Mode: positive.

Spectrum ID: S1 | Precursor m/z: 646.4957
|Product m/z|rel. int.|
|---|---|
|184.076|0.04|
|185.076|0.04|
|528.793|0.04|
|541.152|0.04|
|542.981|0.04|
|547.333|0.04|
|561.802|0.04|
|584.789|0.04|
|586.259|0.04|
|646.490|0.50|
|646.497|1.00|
Best ion formula, uncertain: C35H70N2O6P+. The selected precursor is its M+1 isotope peak. Observed at 324 s.

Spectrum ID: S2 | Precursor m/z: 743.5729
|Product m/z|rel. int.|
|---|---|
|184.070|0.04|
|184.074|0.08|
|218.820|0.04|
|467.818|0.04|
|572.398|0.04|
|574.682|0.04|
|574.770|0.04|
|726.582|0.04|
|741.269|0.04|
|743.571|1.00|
Best ion formula, uncertain: C42H81NO7P+. The selected precursor is its M+1 isotope peak. Observed at 559 s.

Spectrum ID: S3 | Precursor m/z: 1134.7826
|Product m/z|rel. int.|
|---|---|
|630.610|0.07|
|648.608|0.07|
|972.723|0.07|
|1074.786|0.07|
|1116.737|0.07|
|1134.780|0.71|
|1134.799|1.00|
Best ion formula, uncertain: C60H112NO18+. A better scan would help confirm this. Confidence 0.80. Observed at 834 s.
Possible structures for C60H111NO18 [M+H]+ (probability): 0.26 CCCCCCCCC=CCCCCCCCCCCCCCC(=O)NC(COC1OC(CO)C(OC2OC(CO)C(OC3OC(CO)C(O)C(O)C3O)C(O)C2O)C(O)C1O)C(O)C=CCCCCCCCCCCCCC | 0.04 iGb3Cer d18:1/24:1, CCCCCCCCC=CCCCCCCCCCCCCCC(=O)NC(COC1OC(CO)C(OC2OC(CO)C(O)C(OC3OC(CO)C(O)C(O)C3O)C2O)C(O)C1O)C(O)C=CCCCCCCCCCCCCC | 0.70 something else

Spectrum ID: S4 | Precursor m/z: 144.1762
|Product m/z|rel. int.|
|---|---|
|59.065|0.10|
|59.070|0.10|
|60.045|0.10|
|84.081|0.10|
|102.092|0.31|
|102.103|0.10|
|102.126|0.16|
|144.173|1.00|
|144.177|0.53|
Best ion formula, uncertain: C9H22N+. Observed at 1020 s.

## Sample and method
Organism or sample type: Homo sapiens
Study design: Plasma lipidomics of women with cervical intraepithelial neoplasia grades 1 and 2/3, cervical cancer, and healthy controls. The study asks how plasma lipids change along progression from normal to precancer to cancer.
Preparation in this study: Plasma lipid extraction; UPLC (ACQUITY H-Class) coupled to TripleTOF 5600 mass spectrometer.
Material: plasma
Project: Comparable plasma lipid changes in patients with high-grade cervical intraepithelial neoplasia and patients with cervical cancer
